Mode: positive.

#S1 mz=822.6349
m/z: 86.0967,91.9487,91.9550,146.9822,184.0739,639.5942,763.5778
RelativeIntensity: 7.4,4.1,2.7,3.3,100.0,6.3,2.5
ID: Likely the lipid PC O-40:5 (C48H88NO7P, [M+H]+). (p = 0.73). Retention 14.8 min. CE 27.5.
Peaks:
86.0967: C5H12N+
184.0739: C5H15NO4P+

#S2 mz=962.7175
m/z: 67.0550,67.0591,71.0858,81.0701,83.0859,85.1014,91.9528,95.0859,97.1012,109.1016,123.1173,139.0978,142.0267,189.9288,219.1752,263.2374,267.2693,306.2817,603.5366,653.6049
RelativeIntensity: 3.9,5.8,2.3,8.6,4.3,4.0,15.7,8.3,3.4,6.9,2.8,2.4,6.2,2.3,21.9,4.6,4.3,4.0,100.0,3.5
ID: Low-mass fragments fit 109.1016 C8H13+, 95.0859 C7H11+, 81.0701 C6H9+. Retention 14.9 min. CE 27.5.

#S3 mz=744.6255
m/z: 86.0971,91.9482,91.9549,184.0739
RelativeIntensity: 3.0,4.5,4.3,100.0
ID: A weak lead: PC O-35:0, C43H88NO7P, [M+H-H2O]+. (p = 0.55). Retention 14.9 min. CE 27.5.
Peaks:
184.0739: C5H15NO4P+

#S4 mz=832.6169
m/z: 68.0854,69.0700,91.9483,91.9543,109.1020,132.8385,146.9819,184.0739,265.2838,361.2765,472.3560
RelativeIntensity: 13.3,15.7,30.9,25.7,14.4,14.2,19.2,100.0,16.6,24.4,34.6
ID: Low-mass fragments fit 109.1020 C8H13+, 69.0700 C5H9+. Retention 14.9 min. CE 27.5.

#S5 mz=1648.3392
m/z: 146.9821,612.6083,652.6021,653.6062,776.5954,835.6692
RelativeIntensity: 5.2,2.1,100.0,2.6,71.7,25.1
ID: Ion formula C94H186N4NaO12P2+; adduct and structure open. Another ion of the same compound would help confirm this. Some main peaks are unassigned, so the spectrum may be mixed. Retention 14.9 min. CE 27.5.

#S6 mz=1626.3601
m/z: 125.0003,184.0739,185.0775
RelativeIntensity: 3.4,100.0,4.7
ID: Lipid SM 42:2;O2 (C47H93N2O6P, [2M+H]+); chains and positions are not fixed. Another ion of the same compound would help confirm this. (p = 0.93). Retention 15.0 min. CE 27.5.
Peaks:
184.0739: C5H15NO4P+

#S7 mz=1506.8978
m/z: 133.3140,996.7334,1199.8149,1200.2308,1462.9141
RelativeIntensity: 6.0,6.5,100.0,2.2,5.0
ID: [M+Na]+ of C73H133N3O27; a weak lead is CCCCCCCCCCCCCC=CC(O)C(COC1OC(CO)C(OC2OC(CO)C(OC3OC(CO)C(O)C(O)C3NC(C)=O)C(OC3(C(=O)O)CC(O)C(NC(=O)CO)C(C(O)C(O)CO)O3)C2O)C(O)C1O)NC(=O)CCCCCCCCCCCCCCCCCCCCCCC or something close to it. (p = 0.51). Retention 15.0 min. CE 27.5.
Ranked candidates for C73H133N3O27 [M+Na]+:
CCCCCCCCCCCCCC=CC(O)C(COC1OC(CO)C(OC2OC(CO)C(OC3OC(CO)C(O)C(O)C3NC(C)=O)C(OC3(C(=O)O)CC(O)C(NC(=O)CO)C(C(O)C(O)CO)O3)C2O)C(O)C1O)NC(=O)CCCCCCCCCCCCCCCCCCCCCCC (0.21)
none of these (0.79)
Peaks:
1462.9141: C72H133N3NaO25+

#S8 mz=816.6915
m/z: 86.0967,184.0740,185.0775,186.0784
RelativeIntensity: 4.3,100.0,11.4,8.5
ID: Best ion formula, uncertain: C46H95N3O6P+. Another ion of the same compound would help confirm this. (p = 0.73) The spectrum may be mixed. Retention 15.0 min. CE 27.5.
Peaks:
86.0967: C5H12N+
184.0740: C5H15NO4P+

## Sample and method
Source: Mus musculus
Acquired on: Thermo Q Exactive Orbitrap
Material: blood plasma
Treatment: dimethyl fumarate
Medium: control diet
Run details: diet: ctrl; sample source: Plasma; chromatography: Reversed phase; Thermo Acclaim C30 (150 x 2.1mm,3um)
Title: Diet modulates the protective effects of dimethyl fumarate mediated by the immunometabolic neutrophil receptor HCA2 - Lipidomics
